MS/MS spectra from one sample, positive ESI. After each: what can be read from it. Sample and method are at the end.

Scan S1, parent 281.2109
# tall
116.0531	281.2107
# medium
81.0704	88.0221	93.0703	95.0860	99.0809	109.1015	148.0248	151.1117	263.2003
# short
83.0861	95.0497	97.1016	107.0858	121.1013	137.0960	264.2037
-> Ion C17H29O3+, likely [M+H]+ of C17H28O3; structure open. Much of the strong signal is not assigned to this ion. RT 5.0 min.

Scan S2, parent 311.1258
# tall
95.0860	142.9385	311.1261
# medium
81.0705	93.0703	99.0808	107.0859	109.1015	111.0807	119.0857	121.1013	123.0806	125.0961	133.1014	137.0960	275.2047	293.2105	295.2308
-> Low-mass fragments fit 137.0960 C9H13O+, 133.1014 C10H13+, 125.0961 C8H13O+, 121.1013 C9H13+, 119.0857 C9H11+, 111.0807 C7H11O+, 109.1015 C8H13+, 107.0859 C8H11+, 99.0808 C6H11O+, 95.0860 C7H11+, 93.0703 C7H9+, 81.0705 C6H9+. No formula scored well. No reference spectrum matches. RT 5.0 min.

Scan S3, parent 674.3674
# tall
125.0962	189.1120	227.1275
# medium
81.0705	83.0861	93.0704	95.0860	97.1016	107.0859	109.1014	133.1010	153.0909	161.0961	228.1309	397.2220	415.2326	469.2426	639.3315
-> Neutral losses: H2O + NH3 to 639.3315. Low-mass fragments fit 133.1010 C10H13+, 125.0962 C8H13O+, 109.1014 C8H13+, 107.0859 C8H11+, 97.1016 C7H13+, 95.0860 C7H11+, 93.0704 C7H9+, 83.0861 C6H11+, 81.0705 C6H9+. No formula scored well. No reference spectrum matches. RT 5.0 min.

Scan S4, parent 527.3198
# tall
81.0705 [C6H9+]	89.0601 [C4H9O2+]	93.0704 [C7H9+]	95.0860 [C7H11+]	97.1017 [C7H13+]	99.0445 [C5H7O2+]	105.0702 [C8H9+]	107.0859 [C8H11+]	109.1015 [C8H13+]	125.0962 [C8H13O+]	189.1122 [C9H17O4+]	199.1691 [C12H23O2+]
# medium
95.0496 [C6H7O+]	109.0650 [C7H9O+]	111.0820	133.0862 [C6H13O3+]	165.0910 [C10H13O2+]	227.1272 [C12H19O4+]
-> Tentative composition C28H47O9+. Another ion of the same compound would help confirm this. RT 5.0 min.

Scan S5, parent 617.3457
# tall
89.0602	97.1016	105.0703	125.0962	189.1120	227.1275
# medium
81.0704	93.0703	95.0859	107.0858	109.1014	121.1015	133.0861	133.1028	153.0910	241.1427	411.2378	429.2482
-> Low-mass fragments fit 133.0861 C6H13O3+, 125.0962 C8H13O+, 121.1015 C9H13+, 109.1014 C8H13+, 107.0858 C8H11+, 105.0703 C8H9+, 97.1016 C7H13+, 95.0859 C7H11+, 93.0703 C7H9+, 89.0602 C4H9O2+, 81.0704 C6H9+. Possible markers: 133.0861 (polyethylene glycol unit), 89.0602 (polyethylene glycol unit). No formula scored well. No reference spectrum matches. RT 5.0 min.

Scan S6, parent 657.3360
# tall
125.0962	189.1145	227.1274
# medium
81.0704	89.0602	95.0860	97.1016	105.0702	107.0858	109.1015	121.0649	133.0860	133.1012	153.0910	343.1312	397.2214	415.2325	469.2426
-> Low-mass fragments fit 133.1012 C10H13+, 133.0860 C6H13O3+, 125.0962 C8H13O+, 121.0649 C8H9O+, 109.1015 C8H13+, 107.0858 C8H11+, 105.0702 C8H9+, 97.1016 C7H13+, 95.0860 C7H11+, 89.0602 C4H9O2+, 81.0704 C6H9+. Possible markers: 133.0860 (polyethylene glycol unit), 89.0602 (polyethylene glycol unit). No formula scored well. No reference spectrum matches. RT 5.0 min.

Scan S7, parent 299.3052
# tall
268.2632 [C17H34NO+ (loss of CH5N)]	299.3054 [precursor]
# medium
95.0860 [C7H11+]	240.2319 [C15H30NO+ (loss of C3H9N)]	269.2665	281.2108	282.2788 [C18H36NO+ (loss of NH3)]
# short
81.0704 [C6H9+]	83.0860 [C6H11+]	97.1015 [C7H13+]	107.0859 [C8H11+]	109.1015 [C8H13+]	151.1119 [C10H15O+]	263.2004
-> Ion C18H39N2O+, likely [M+H]+ of C18H38N2O; structure open. RT 5.0 min.
Possible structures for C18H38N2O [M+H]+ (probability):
N-[3-(methylamino)propyl]tetradecanamide, CCCCCCCCCCCCCC(=O)NCCCNC 0.30
N-(4-aminobutyl)tetradecanamide, CCCCCCCCCCCCCC(=O)NCCCCN 0.04
none of these 0.66

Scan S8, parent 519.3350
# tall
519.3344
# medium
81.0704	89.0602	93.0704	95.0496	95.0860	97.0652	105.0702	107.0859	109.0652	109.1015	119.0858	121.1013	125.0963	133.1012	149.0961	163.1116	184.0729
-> Low-mass fragments fit 149.0961 C10H13O+, 133.1012 C10H13+, 125.0963 C8H13O+, 121.1013 C9H13+, 119.0858 C9H11+, 109.1015 C8H13+, 109.0652 C7H9O+, 107.0859 C8H11+, 105.0702 C8H9+, 97.0652 C6H9O+, 95.0860 C7H11+, 95.0496 C6H7O+, 93.0704 C7H9+, 89.0602 C4H9O2+, 81.0704 C6H9+. Possible markers: 89.0602 (polyethylene glycol unit). Candidate ion formulas, none certain: C27H51O7S+ (score 0.28, explains 100%). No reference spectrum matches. RT 5.0 min.

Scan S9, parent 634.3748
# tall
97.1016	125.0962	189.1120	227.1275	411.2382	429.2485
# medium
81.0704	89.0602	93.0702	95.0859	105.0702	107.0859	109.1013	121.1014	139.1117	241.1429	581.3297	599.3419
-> Low-mass fragments fit 139.1117 C9H15O+, 125.0962 C8H13O+, 121.1014 C9H13+, 109.1013 C8H13+, 107.0859 C8H11+, 105.0702 C8H9+, 97.1016 C7H13+, 95.0859 C7H11+, 93.0702 C7H9+, 89.0602 C4H9O2+, 81.0704 C6H9+. Possible markers: 89.0602 (polyethylene glycol unit). No formula scored well. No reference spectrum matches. RT 5.0 min.

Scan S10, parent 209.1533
# tall
149.0597	209.1534 [precursor]
# medium
81.0341 [C5H5O+]	81.0705 [C6H9+]	93.0703 [C7H9+]	95.0497 [C6H7O+]	95.0860 [C7H11+]	99.0445 [C5H7O2+]	105.0338 [C7H5O+]	107.0859 [C8H11+]	109.1016 [C8H13+]	121.1013 [C9H13+ (loss of C4H8O2)]	123.0806	133.1011 [C10H13+ (loss of C3H8O2)]	135.1166 [C10H15+ (loss of C3H6O2)]	151.1117 [C10H15O+ (loss of C3H6O)]	153.0910 [C9H13O2+ (loss of C4H8)]	193.1225 [C12H17O2+ (loss of CH4)]
-> Ion C13H21O2+, likely [M+H]+ of C13H20O2; structure open. RT 5.0 min.
Possible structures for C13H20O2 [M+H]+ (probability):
CC(=O)C=CC12OC1(C)CCCC2(C)C 0.06
CC1=CC(=O)CC(C)(C)C1C=CC(C)O 0.06
none of these 0.88

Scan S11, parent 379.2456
# tall
338.1077	379.2458 [precursor]
# medium
81.0705 [C6H9+]	85.0653 [C5H9O+]	93.0703 [C7H9+]	95.0860 [C7H11+]	107.0859 [C8H11+]	109.0652 [C7H9O+]	109.1014 [C8H13+]	119.0857 [C9H11+]	121.1014 [C9H13+]	123.0805	125.0962 [C8H13O+]	133.1014 [C10H13+]	135.1169 [C10H15+]	147.1168 [C11H15+]	149.1325 [C11H17+]	209.1170 [C12H17O3+]
-> Tentative composition C22H35O5+. A better scan would help confirm this. RT 5.0 min.

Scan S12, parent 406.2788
# tall
201.1484 [C11H21O3+]	227.1276	245.1380 [C12H21O5+]
# medium
97.1016 [C7H13+]	107.0859 [C8H11+]	109.1014 [C8H13+]	125.0962 [C8H13O+]	127.1118 [C8H15O+]	189.1121 [C9H17O4+]	202.1517	371.2427 [C20H35O6+ (loss of H2O + NH3)]
# short
81.0704 [C6H9+]	95.0860 [C7H11+]	135.0804 [C9H11O+]	153.0911 [C9H13O2+]	171.1015 [C9H15O3+]	246.1415	372.2459
-> Tentative composition C20H40NO7+. RT 5.0 min.

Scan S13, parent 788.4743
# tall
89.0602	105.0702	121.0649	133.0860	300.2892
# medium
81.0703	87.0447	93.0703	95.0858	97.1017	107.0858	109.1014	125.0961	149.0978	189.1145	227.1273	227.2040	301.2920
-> Low-mass fragments fit 133.0860 C6H13O3+, 125.0961 C8H13O+, 121.0649 C8H9O+, 109.1014 C8H13+, 107.0858 C8H11+, 105.0702 C8H9+, 97.1017 C7H13+, 95.0858 C7H11+, 93.0703 C7H9+, 89.0602 C4H9O2+, 87.0447 C4H7O2+, 81.0703 C6H9+. Possible markers: 133.0860 (polyethylene glycol unit), 89.0602 (polyethylene glycol unit). No formula scored well. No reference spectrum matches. RT 5.1 min.

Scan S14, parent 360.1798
# tall
149.0597 [C9H9O2+]
# medium
105.0339 [C7H5O+]	106.0502	150.0630
# short
81.0704 [C6H9+]	93.0704 [C7H9+]	95.0860 [C7H11+]	107.0857 [C8H11+]	109.1015 [C8H13+]	121.1013 [C9H13+]	125.0961 [C8H13O+]	133.1011 [C10H13+]	149.1323 [C11H17+]
-> Tentative composition C20H26NO5+. A better scan would help confirm this. RT 5.1 min.

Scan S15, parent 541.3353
# tall
97.1016 [C7H13+]	107.0858 [C8H11+]	109.1015 [C8H13+]	125.0962 [C8H13O+]	189.1120 [C9H17O4+]	227.1274 [C12H19O4+]
# medium
79.0548 [C6H7+]	81.0705 [C6H9+]	83.0861 [C6H11+]	93.0703 [C7H9+]	95.0859 [C7H11+]	99.0809 [C6H11O+]	143.1066 [C8H15O2+]	153.0908 [C9H13O2+]	173.1191	369.2266	399.2372	541.3368 [precursor]
-> Tentative composition C27H50NaO9+. The call may need more than this one scan. RT 5.1 min.
Possible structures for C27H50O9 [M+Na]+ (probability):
CCCCCCCCC(CC(=O)O)OC(=O)CC(CCCCCCC)OC1OC(C)C(O)C(O)C1O (in silico) 0.09
CCCCCCCC(CC(=O)OC)OC(=O)CC(CCCCCCC)OC1OC(C)C(O)C(O)C1O (in silico) 0.03
none of these 0.88

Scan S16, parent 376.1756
# tall
149.0597 [C9H9O2+ from *CCOC(=O)c1ccccc1]	337.1042
# medium
105.0338 [C7H5O+ benzoyl]	150.0630
-> Likely Triethylene glycol dibenzoate, O=C(OCCOCCOCCOC(=O)c1ccccc1)c1ccccc1 (C20H22O6, [M+NH4]+). Likely class: Benzene and substituted derivatives. RT 5.1 min.
Possible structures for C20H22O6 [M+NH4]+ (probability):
Triethylene glycol dibenzoate, O=C(OCCOCCOCCOC(=O)c1ccccc1)c1ccccc1 0.89
none of these 0.11

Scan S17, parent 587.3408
# tall
97.1016 [C7H13+]	125.0963 [C8H13O+]	189.1121 [C9H17O4+]	227.1276 [C12H19O4+]	399.2374 [C21H35O7+]
# medium
81.0705 [C6H9+]	83.0861 [C6H11+]	93.0704 [C7H9+]	95.0859 [C7H11+]	107.0858 [C8H11+]	109.1015 [C8H13+]	153.0910 [C9H13O2+]	171.1017 [C9H15O3+]	228.1313	381.2272 [C21H33O6+]	397.2215 [C21H33O7+]	415.2327 [C21H35O8+]	569.3323 [C30H49O10+ (loss of H2O)]
-> Tentative composition C30H51O11+. RT 5.1 min.

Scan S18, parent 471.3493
# tall
81.0704 [C6H9+]	93.0703 [C7H9+]	95.0860 [C7H11+]	107.0859 [C8H11+]	109.1014 [C8H13+]	121.1014 [C9H13+]	137.1324 [C10H17+]	155.1429 [C10H19O+]	453.3366 [C30H45O3+ (loss of H2O)]	454.3404	471.3490 [precursor]
# medium
83.0861 [C6H11+]	105.0702 [C8H9+]	119.0858 [C9H11+]	125.0962 [C8H13O+]	133.1011 [C10H13+]	147.1168 [C11H15+]	435.3263 [C30H43O2+ (loss of 2 H2O)]
-> Ion C30H47O4+, likely [M+H]+ of C30H46O4; structure open. RT 5.1 min.

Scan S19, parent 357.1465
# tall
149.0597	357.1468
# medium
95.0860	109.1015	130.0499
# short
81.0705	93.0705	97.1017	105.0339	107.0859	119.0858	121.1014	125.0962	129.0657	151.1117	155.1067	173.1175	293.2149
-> Low-mass fragments fit 173.1175 C9H17O3+, 155.1067 C9H15O2+, 151.1117 C10H15O+, 130.0499 C5H8NO3+, 129.0657 C5H9N2O2+, 125.0962 C8H13O+, 121.1014 C9H13+, 119.0858 C9H11+, 109.1015 C8H13+, 107.0859 C8H11+, 97.1017 C7H13+, 95.0860 C7H11+, 93.0705 C7H9+, 81.0705 C6H9+. No formula scored well. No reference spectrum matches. RT 5.1 min.

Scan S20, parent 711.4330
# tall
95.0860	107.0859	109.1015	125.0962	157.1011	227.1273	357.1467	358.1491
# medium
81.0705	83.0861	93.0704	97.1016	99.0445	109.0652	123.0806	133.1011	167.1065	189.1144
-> Low-mass fragments fit 157.1011 C12H13+, 133.1011 C10H13+, 125.0962 C8H13O+, 109.1015 C8H13+, 109.0652 C7H9O+, 107.0859 C8H11+, 99.0445 C5H7O2+, 97.1016 C7H13+, 95.0860 C7H11+, 93.0704 C7H9+, 83.0861 C6H11+, 81.0705 C6H9+. No formula scored well. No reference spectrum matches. RT 5.1 min.

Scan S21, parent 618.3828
# tall
97.1016 [C7H13+]	107.0859 [C8H11+]	125.0962 [C8H13O+]	189.1121 [C9H17O4+]	227.1274 [C12H19O4+]
# medium
81.0704 [C6H9+]	83.0861 [C6H11+]	89.0602 [C4H9O2+]	93.0704 [C7H9+]	95.0860 [C7H11+]	105.0703 [C8H9+]	109.1014 [C8H13+]	121.1014 [C9H13+]	133.1011 [C10H13+]	397.2224 [C21H33O7+]	413.2570	415.2312 [C21H35O8+]	583.3482 [C31H51O10+ (loss of H2O + NH3)]
-> Tentative composition C31H56NO11+. RT 5.1 min.

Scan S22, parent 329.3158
# tall
268.2632 [C17H34NO+ (loss of C2H7NO)]
# medium
269.2665	329.3160 [precursor]
# short
81.0704 [C6H9+]	93.0703 [C7H9+]	95.0860 [C7H11+]	107.0858 [C8H11+]	109.1015 [C8H13+]	121.1013 [C9H13+]
-> Tentatively N,N-dimethyl-3-(tetradecanoylamino)propan-1-amine oxide, CCCCCCCCCCCCCC(=O)NCCC[N+](C)(C)[O-] or a related isomer (C19H40N2O2, [M+H]+). Likely class: Fatty Acyls. RT 5.1 min.
Possible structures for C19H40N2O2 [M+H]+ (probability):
N,N-dimethyl-3-(tetradecanoylamino)propan-1-amine oxide, CCCCCCCCCCCCCC(=O)NCCC[N+](C)(C)[O-] 0.69
none of these 0.31

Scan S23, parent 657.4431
# tall
101.0601 [C5H9O2+]
# medium
81.0705 [C6H9+]	89.0602 [C4H9O2+]	93.0703 [C7H9+]	95.0860 [C7H11+]	97.1016 [C7H13+]	105.0700 [C8H9+]	107.0858 [C8H11+]	109.1015 [C8H13+]	119.0857 [C9H11+]	121.1014 [C9H13+]	125.0962 [C8H13O+]	133.0860 [C6H13O3+]	133.1011 [C10H13+]	149.0959 [C10H13O+]	189.1144	227.1271 [C12H19O4+]	453.2479
-> Tentatively CCCCCCCCCC(=O)OCCOCCOCCOCCOCCOCCOCCOCCOCCOCCOCCO (C32H64O13, [M+H]+). A better scan would help confirm this. RT 5.1 min.
Possible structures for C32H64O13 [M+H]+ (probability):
CCCCCCCCCC(=O)OCCOCCOCCOCCOCCOCCOCCOCCOCCOCCOCCO 0.66
none of these 0.34

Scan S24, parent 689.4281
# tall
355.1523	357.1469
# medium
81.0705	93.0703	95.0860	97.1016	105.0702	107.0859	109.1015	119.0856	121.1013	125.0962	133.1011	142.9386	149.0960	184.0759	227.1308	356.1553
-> Low-mass fragments fit 149.0960 C10H13O+, 133.1011 C10H13+, 125.0962 C8H13O+, 121.1013 C9H13+, 119.0856 C9H11+, 109.1015 C8H13+, 107.0859 C8H11+, 105.0702 C8H9+, 97.1016 C7H13+, 95.0860 C7H11+, 93.0703 C7H9+, 81.0705 C6H9+. No formula scored well. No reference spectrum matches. RT 5.1 min.

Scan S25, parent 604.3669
# tall
89.0602 [C4H9O2+]	125.0962 [C8H13O+]	189.1120 [C9H17O4+]	227.1275 [C12H19O4+]
# medium
81.0704 [C6H9+]	83.0861 [C6H11+]	93.0704 [C7H9+]	95.0860 [C7H11+]	97.1016 [C7H13+]	105.0703 [C8H9+]	107.0858 [C8H11+]	109.1015 [C8H13+]	133.0861 [C6H13O3+]	245.1379 [C12H21O5+]	397.2220 [C21H33O7+]	399.2379 [C21H35O7+]	415.2323 [C21H35O8+]	569.3285
-> Tentative composition C30H54NO11+. RT 5.1 min.

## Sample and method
Listed for the study as a whole: Homo sapiens, environmental samples
Acquired on: Orbitrap (Q-Exactive)
Study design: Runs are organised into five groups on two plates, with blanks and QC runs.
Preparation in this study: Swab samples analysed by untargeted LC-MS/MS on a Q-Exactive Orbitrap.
Run details: material: swab
